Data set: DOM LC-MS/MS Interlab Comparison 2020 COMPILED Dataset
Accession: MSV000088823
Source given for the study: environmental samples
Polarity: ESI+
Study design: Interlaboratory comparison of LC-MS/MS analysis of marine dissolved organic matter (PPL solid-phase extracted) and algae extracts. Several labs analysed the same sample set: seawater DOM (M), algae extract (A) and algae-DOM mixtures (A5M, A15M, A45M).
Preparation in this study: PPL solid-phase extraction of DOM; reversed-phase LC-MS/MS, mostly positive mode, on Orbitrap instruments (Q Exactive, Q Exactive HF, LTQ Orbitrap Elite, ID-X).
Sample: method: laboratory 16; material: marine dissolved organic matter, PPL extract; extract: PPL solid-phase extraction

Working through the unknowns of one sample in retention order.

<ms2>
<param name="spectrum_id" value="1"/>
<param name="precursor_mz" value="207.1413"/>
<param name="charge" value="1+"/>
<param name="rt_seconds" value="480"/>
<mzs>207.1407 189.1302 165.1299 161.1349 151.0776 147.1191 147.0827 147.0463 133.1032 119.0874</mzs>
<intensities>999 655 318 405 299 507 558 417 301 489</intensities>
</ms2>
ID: Neutral losses: H2O to 189.1302, C2H2O to 165.1299, CH2O2 to 161.1349, C2H4O2 to 147.1191. Formula: undetermined. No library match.

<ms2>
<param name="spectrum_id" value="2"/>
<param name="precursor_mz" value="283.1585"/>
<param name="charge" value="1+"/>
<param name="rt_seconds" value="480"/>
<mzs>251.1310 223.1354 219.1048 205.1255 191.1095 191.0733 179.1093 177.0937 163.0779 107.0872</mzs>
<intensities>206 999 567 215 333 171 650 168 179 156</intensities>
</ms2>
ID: Neutral losses: CH4O to 251.1310. Formula: undetermined. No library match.

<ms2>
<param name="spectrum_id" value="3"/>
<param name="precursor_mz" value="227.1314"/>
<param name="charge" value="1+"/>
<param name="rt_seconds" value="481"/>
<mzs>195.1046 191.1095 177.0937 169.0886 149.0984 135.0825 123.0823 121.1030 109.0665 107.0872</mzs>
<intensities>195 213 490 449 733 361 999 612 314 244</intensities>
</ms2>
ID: Neutral losses: CH4O to 195.1046, 2 H2O to 191.1095. Formula: undetermined. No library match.
